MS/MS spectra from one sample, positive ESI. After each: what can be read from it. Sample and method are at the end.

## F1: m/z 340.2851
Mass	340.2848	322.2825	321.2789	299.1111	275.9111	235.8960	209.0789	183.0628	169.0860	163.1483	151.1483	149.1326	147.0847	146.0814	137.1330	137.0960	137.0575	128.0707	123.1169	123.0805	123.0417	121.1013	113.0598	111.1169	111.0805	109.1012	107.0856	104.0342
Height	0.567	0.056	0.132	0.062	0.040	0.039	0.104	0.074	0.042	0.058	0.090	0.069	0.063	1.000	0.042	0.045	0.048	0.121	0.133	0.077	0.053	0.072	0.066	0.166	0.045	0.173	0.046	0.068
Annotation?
Tentative composition C20H38NO3+. Retention 475 s.
Fragment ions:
- m/z 104.0342 C3H6NO3+
- m/z 107.0856 C8H11+
- m/z 109.1012 C8H13+
- m/z 111.0805 C7H11O+
- m/z 111.1169 C8H15+
- m/z 113.0598 C6H9O2+
- m/z 121.1013 C9H13+
- m/z 123.0805 C8H11O+
- m/z 123.1169 C9H15+
- m/z 128.0707 C6H10NO2+
- m/z 137.0960 C9H13O+
- m/z 137.1330 C10H17+
- m/z 146.0814 C6H12NO3+ (loss of C14H26)
- m/z 149.1326 C11H17+ (loss of C9H21NO3)
- m/z 151.1483 C11H19+ (loss of C9H19NO3)
- m/z 163.1483 C12H19+ (loss of C8H19NO3)
- m/z 169.0860 C9H13O3+ (loss of C11H25N)
- m/z 340.2848 precursor

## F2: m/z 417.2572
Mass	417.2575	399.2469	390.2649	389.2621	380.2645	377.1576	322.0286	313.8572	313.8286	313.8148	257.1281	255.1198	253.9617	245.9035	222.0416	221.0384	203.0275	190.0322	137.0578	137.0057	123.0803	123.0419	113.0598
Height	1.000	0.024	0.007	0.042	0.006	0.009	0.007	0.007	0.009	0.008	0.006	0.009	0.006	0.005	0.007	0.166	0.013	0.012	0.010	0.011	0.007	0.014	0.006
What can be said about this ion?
Likely formula C24H36N2O2S ([M+H]+, ion C24H37N2O2S+). Retention 534 s.
Fragment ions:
- m/z 123.0803 C8H11O+
- m/z 137.0057 C7H5OS+
- m/z 190.0322 C10H8NOS+
- m/z 203.0275 C10H7N2OS+
- m/z 255.1198 C17H19S+ (loss of C7H18N2O2)
- m/z 389.2621 C23H37N2OS+ (loss of CO)
- m/z 399.2469 C24H35N2OS+ (loss of H2O)
- m/z 417.2575 precursor

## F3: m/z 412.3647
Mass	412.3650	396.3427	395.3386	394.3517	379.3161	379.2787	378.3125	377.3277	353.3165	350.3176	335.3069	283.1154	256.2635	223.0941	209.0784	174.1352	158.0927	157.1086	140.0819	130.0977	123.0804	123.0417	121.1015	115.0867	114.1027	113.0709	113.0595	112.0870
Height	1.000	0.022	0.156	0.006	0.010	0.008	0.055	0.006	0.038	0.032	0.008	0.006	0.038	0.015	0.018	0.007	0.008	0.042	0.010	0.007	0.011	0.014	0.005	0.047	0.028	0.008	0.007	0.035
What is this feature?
[M+H]+ of C22H45N5O2; a weak lead is CCCCCCCCCCCCCCCC(=O)NC(CCCN=C(N)N)C(N)=O or something close to it. Likely class: Carboxylic acids and derivatives. Retention 408 s.
Fragment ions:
- m/z 112.0870 C5H10N3+
- m/z 113.0595 C6H9O2+
- m/z 113.0709 C5H9N2O+
- m/z 114.1027 C5H12N3+
- m/z 115.0867 C5H11N2O+
- m/z 123.0804 C8H11O+
- m/z 130.0977 C5H12N3O+
- m/z 140.0819 C6H10N3O+
- m/z 157.1086 C6H13N4O+
- m/z 158.0927 C6H12N3O2+
- m/z 174.1352 C6H16N5O+
- m/z 256.2635 C16H34NO+ (loss of C6H12N4O)
- m/z 335.3069 C21H39N2O+ (loss of CH7N3O)
- m/z 350.3176 C21H40N3O+ (loss of CH6N2O)
- m/z 353.3165 C21H41N2O2+ (loss of CH5N3)
- m/z 395.3386 C22H43N4O2+ (loss of NH3)
- m/z 412.3650 precursor
Structure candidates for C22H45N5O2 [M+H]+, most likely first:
- CCCCCCCCCCCCCCCC(=O)NC(CCCN=C(N)N)C(N)=O: 0.68
- CCCCCCCCNC(=O)C(CCCN=C(N)N)NC(=O)CCCCCCC: 0.03
- none of these: 0.29

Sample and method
Organism or sample type: Pseudomonas sp. GV101
Instrument: Q Exactive
Sample: extract: methanol-water (1:1); method: C18 reverse phase, positive mode, Q Exactive; medium: R2A; material: culture supernatant; strain: Pseudomonas sp. GV101
Title: Populus trees 153 microbial isolates
Tags: Populus tree, Plant-microbiome
